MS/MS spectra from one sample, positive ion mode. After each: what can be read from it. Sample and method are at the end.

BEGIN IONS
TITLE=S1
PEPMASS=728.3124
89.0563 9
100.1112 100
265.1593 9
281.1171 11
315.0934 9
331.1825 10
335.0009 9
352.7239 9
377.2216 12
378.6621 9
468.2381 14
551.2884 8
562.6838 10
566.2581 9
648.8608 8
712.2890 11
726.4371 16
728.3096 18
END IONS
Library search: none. No formula scored well. Small ions: 100.1112 C6H14N+. Elutes at 274 s.

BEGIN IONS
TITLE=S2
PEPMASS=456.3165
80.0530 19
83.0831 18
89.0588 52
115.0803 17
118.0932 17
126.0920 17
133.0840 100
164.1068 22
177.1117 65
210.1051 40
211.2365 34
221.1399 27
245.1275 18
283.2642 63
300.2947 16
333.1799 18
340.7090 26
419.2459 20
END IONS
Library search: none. No formula scored well. Small ions: 126.0920 C7H12NO+, 89.0588 C4H9O2+. Possible markers: 89.0588 (polyethylene glycol unit). Elutes at 446 s.

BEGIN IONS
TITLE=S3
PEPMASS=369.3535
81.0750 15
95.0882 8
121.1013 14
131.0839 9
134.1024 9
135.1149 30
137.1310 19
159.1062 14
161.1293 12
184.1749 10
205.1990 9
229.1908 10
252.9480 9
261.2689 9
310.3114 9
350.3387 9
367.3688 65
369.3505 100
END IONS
Best ion formula, uncertain: C27H45+. This scan alone may not settle the call. Much of the strong signal is not assigned to this ion. Elutes at 429 s.

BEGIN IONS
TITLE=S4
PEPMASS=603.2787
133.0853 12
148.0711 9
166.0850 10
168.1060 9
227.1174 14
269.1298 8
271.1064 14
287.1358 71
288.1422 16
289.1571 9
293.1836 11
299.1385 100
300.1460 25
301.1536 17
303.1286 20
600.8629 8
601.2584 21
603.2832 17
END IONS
Best ion formula, uncertain: C33H39N4O7+. Confidence 0.56. Elutes at 279 s.
Peaks: 148.0711 = C4H10N3O3+; 166.0850 = C9H12NO2+; 227.1174 = C14H15N2O+; 269.1298 = C16H17N2O2+; 271.1064 = C15H15N2O3+; 289.1571 = C21H21O+; 293.1836 = C16H25N2O3+; 299.1385 = C17H19N2O3+; 300.1460 = C17H20N2O3+•; 301.1536 = C17H21N2O3+; 303.1286 = C11H19N4O6+; 603.2832 = precursor

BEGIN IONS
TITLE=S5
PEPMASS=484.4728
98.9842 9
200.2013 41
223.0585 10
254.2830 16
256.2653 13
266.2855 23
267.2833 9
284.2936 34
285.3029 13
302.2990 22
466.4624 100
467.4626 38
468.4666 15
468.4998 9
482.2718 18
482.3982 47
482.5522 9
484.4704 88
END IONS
Tentatively the lipid Cer 30:0;O2 (C30H61NO3, [M+H]+). This scan alone may not settle the call. Confidence 0.69. Elutes at 540 s.
Peaks: 200.2013 = C12H26NO+; 254.2830 = C17H36N+; 266.2855 = C18H36N+; 284.2936 = C18H38NO+; 466.4624 = C30H60NO2+ (H2O lost); 484.4704 = precursor

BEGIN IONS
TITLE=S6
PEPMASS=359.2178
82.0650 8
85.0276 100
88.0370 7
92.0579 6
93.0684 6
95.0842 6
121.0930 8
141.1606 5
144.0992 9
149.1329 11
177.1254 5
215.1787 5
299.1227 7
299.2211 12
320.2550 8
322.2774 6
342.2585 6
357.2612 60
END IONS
Best ion formula, uncertain: C17H31N2O6+. Confidence 0.53. Elutes at 351 s.
Peaks: 82.0650 = C5H8N+; 85.0276 = C4H5O2+; 149.1329 = C11H17+; 215.1787 = C16H23+

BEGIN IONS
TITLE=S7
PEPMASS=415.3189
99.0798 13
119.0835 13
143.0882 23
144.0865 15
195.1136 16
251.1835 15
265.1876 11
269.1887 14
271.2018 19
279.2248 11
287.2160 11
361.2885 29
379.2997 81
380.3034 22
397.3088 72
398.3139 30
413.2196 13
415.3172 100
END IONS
Ion C27H43O3+, likely [M+H]+ of C27H42O3; structure open. Elutes at 276 s.

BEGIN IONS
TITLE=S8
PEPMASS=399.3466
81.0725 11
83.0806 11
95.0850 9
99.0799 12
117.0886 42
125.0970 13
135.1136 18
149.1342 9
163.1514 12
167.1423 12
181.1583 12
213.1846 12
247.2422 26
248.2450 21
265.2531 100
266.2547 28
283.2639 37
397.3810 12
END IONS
Best ion formula, uncertain: C24H47O4+. This scan alone may not settle the call. Elutes at 497 s.

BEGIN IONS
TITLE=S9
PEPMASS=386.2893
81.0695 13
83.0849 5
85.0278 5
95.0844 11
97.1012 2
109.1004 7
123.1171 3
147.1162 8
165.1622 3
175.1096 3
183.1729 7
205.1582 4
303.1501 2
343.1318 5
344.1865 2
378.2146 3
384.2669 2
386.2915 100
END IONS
Best ion formula, uncertain: C21H40NO5+. Confidence 0.86. Elutes at 301 s.
Structure candidates for C21H36O5 [M+NH4]+, most likely first: 17% Carboprost, CCCCCC(C)(O)C=CC1C(O)CC(O)C1CC=CCCCC(=O)O; 83% something else
Peaks: 81.0695 = C6H9+; 83.0849 = C6H11+; 85.0278 = C4H5O2+; 95.0844 = C7H11+; 97.1012 = C7H13+; 109.1004 = C8H13+; 123.1171 = C9H15+; 147.1162 = C11H15+; 183.1729 = C12H23O+; 205.1582 = C14H21O+; 386.2915 = precursor

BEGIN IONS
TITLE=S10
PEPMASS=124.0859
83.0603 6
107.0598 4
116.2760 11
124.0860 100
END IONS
Ion formula C6H10N3+; adduct and structure open. This scan alone may not settle the call. Elutes at 302 s.

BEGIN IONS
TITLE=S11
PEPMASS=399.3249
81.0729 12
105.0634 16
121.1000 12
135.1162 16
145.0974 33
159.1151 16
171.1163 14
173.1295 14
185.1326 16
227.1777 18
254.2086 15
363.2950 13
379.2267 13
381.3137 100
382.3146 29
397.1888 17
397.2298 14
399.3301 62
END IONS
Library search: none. Tentative formulas, best first: C25H44NaO2+, score 0.09. Neutral losses: H2O to 381.3137. Small ions: 171.1163 C13H15+, 135.1162 C10H15+. Elutes at 294 s.

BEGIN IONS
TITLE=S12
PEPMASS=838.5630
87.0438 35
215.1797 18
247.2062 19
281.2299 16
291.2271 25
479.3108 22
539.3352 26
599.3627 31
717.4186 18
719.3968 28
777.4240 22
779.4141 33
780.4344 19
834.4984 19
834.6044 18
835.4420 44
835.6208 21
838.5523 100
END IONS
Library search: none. No formula scored well. Small ions: 87.0438 C4H7O2+. Elutes at 404 s.

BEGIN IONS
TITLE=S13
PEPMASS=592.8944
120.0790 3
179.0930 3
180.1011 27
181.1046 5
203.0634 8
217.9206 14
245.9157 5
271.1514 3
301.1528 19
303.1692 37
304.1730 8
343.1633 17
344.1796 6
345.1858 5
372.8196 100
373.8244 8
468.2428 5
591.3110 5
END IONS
Likely inorganic or metal-containing ion. This scan alone may not settle the call. Confidence 0.78. Elutes at 288 s.

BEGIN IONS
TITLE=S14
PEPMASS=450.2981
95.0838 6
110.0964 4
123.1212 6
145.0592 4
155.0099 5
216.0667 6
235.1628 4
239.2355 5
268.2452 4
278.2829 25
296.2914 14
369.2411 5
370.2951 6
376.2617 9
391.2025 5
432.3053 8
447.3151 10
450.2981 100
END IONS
Best ion formula, uncertain: C22H45NO6P+. This scan alone may not settle the call. Elutes at 360 s.

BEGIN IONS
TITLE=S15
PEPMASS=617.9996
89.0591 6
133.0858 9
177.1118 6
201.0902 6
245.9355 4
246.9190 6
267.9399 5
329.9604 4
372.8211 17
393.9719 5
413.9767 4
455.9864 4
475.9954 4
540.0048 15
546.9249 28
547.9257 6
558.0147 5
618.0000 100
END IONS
Likely inorganic or metal-containing ion. Confidence 0.80. Elutes at 369 s.

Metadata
Organism: Homo sapiens
Mass spectrometer: maXis
Study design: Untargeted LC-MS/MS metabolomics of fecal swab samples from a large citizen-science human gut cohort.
Material: feces
Extract: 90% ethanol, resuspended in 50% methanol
Clinical group: unhealthy (not otherwise specified)
Dataset: AmericanGut3K dataset
Repository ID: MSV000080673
